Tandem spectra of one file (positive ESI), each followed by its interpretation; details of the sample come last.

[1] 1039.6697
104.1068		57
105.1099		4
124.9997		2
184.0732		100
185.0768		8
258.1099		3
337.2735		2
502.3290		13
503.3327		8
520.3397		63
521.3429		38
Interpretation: Tentative composition C52H101N2O14P2+. Likely class: Glycerophospholipids. (p = 0.84). It comes off at 413 s.

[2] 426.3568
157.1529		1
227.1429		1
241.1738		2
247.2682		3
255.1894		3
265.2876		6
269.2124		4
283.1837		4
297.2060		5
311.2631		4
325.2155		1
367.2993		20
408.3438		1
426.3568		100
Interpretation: Tentative composition C25H48NO4+. A better scan would help confirm this. It comes off at 450 s.

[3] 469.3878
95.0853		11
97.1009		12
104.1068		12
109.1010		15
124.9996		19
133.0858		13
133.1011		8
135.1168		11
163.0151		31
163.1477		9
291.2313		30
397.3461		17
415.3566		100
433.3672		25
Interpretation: Tentative composition C28H53O5+. (p = 0.71). It comes off at 437 s.

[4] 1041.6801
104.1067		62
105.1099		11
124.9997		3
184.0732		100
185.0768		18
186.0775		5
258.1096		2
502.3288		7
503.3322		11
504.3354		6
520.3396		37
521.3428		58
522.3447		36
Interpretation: Tentative composition C52H101N2O14P2+. What was isolated is the M+2 isotope of that ion. (p = 0.60). It comes off at 414 s.

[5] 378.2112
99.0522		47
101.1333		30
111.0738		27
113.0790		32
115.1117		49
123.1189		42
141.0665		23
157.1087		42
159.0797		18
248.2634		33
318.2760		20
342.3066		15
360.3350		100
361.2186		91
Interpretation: Tentative composition C17H32NO8+. A better scan would help confirm this. It comes off at 420 s.

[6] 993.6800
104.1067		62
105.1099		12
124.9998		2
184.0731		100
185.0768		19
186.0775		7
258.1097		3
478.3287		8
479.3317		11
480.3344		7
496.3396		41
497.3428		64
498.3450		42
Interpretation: Tentative composition C48H101N2O14P2+. What was isolated is the M+2 isotope of that ion. (p = 0.64). It comes off at 455 s.

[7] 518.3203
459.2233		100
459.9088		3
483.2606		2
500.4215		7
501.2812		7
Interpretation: Tentative composition C24H50NNaO7P+. Some main peaks are unassigned, so the spectrum may be mixed. It comes off at 447 s.

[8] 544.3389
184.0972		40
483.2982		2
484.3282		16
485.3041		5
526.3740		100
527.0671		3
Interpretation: Tentative composition C28H51NO7P+. A better scan would help confirm this. Some main peaks are unassigned, so the spectrum may be mixed. It comes off at 401 s.

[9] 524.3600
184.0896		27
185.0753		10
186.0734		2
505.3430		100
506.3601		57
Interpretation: Tentative composition C26H53NO7P+. What was isolated is the M+2 isotope of that ion. It comes off at 467 s.

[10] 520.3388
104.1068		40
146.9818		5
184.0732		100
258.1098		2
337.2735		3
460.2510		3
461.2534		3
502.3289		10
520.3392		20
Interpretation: Likely formula C26H50NO7P ([M+H]+, ion C26H51NO7P+). Likely class: Glycerophospholipids. (p = 0.96). It comes off at 433 s.

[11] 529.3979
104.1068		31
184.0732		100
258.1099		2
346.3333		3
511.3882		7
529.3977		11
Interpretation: Ranked ion formulas (unconfirmed): C32H53N2O4+, score 0.79; C25H58N2O7P+, score 0.19. By mass alone: 104.1068 C5H14NO+. Often a marker: 104.1068 (choline); isomers are possible. It comes off at 460 s.

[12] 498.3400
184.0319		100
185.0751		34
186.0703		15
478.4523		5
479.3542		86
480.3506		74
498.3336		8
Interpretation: Tentative composition C27H48NO7+. A better scan would help confirm this. Some main peaks are unassigned, so the spectrum may be mixed. It comes off at 437 s.

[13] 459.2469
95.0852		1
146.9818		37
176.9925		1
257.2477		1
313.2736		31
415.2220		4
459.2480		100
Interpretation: [M+Na]+ of C21H41O7P; a weak lead is C=COP(=O)(O)OCC(O)COC(=O)CCCCCCCCCCCCCCC or something close to it. Likely class: Glycerophospholipids. (p = 0.51). It comes off at 457 s.
Structure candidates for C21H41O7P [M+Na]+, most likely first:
  C=COP(=O)(O)OCC(O)COC(=O)CCCCCCCCCCCCCCC, p=0.25
  CCCCCCCCCCCCCCCC(=O)OCC(O)COP1(=O)OCCO1 (in silico), p=0.10
  none of these, p=0.65

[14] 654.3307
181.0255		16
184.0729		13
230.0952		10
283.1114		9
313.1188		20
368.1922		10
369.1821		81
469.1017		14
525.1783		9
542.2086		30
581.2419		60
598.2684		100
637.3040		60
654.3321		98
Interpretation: Tentative composition C33H54NO8P2+. A better scan would help confirm this. (p = 0.78). It comes off at 486 s.

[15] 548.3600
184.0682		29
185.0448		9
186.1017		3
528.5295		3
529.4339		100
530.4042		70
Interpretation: Tentative composition C28H53NO7P+. What was isolated is the M+2 isotope of that ion. It comes off at 441 s.

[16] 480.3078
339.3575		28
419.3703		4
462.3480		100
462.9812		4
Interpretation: Tentative composition C23H47NO7P+. A better scan would help confirm this. Some main peaks are unassigned, so the spectrum may be mixed. It comes off at 482 s.

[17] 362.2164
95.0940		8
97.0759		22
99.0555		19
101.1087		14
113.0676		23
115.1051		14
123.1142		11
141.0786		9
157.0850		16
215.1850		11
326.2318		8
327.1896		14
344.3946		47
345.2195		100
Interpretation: The ion is C17H32NO7+. A better scan would help confirm this. It comes off at 394 s.

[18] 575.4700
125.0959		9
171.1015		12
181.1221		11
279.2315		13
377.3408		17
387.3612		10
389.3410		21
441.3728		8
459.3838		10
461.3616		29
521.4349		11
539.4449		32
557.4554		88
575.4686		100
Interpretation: By mass alone: 171.1015 C9H15O3+, 125.0959 C8H13O+. It comes off at 491 s.

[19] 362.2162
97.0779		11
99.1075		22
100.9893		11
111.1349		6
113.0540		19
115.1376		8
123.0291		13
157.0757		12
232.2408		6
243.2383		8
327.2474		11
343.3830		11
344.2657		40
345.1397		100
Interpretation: The ion is C17H32NO7+. A better scan would help confirm this. It comes off at 444 s.

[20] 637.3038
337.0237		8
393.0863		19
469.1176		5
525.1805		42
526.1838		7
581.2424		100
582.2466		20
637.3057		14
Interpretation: Tentative composition C33H51O8P2+. (p = 0.58). It comes off at 474 s.
Structure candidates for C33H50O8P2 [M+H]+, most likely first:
  CC(C)(C)c1ccc(OP2(=O)OCC3(CO2)COP(=O)(Oc2ccc(C(C)(C)C)cc2C(C)(C)C)OC3)c(C(C)(C)C)c1, p=0.47
  none of these, p=0.53

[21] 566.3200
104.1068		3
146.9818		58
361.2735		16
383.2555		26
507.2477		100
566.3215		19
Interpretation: Likely the lipid LPC 20:4 (C28H50NO7P, [M+Na]+). (p = 0.85). It comes off at 396 s.

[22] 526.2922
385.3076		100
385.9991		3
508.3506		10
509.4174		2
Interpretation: The ion is C27H45NO7P+. A better scan would help confirm this. It comes off at 396 s.

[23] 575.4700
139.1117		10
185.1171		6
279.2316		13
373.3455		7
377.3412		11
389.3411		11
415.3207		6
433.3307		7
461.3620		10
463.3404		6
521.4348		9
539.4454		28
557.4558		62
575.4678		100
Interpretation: By mass alone: 139.1117 C9H15O+. It comes off at 448 s.

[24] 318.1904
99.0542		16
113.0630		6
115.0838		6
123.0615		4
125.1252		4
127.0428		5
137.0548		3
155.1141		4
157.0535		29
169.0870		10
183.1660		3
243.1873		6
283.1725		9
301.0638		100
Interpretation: The ion is C15H28NO6+. A better scan would help confirm this. Some main peaks are unassigned, so the spectrum may be mixed. It comes off at 492 s.

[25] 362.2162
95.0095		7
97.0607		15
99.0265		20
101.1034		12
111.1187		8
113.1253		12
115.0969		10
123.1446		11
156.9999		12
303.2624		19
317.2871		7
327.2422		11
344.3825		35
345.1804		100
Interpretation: The ion is C17H32NO7+. A better scan would help confirm this. It comes off at 490 s.

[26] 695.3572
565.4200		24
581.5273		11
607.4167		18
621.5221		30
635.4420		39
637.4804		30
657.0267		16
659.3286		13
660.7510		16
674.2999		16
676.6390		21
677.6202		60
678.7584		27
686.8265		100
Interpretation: Tentative composition C35H57N2O8P2+. This ion alone may not settle the call. Some main peaks are unassigned, so the spectrum may be mixed. It comes off at 477 s.

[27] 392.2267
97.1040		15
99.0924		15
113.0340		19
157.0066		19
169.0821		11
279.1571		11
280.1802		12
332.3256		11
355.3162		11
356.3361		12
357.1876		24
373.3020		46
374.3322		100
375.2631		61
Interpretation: Tentative composition C18H34NO8+. A better scan would help confirm this. It comes off at 392 s.

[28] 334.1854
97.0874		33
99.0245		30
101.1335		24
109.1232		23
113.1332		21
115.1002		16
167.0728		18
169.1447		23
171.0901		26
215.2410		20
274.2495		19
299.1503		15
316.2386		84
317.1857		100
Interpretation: The ion is C15H28NO7+. A better scan would help confirm this. It comes off at 424 s.

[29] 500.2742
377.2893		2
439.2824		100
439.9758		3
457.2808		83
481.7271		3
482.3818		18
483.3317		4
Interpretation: The ion is C23H44NNaO7P+. A better scan would help confirm this. It comes off at 426 s.

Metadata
Organism: Homo sapiens
Mass spectrometer: LTQ Velos ETD
Run details: clinical group: reference population, no known metabolic disease; material: blood plasma; method: LC-MS/MS lipidomics positive mode
Title: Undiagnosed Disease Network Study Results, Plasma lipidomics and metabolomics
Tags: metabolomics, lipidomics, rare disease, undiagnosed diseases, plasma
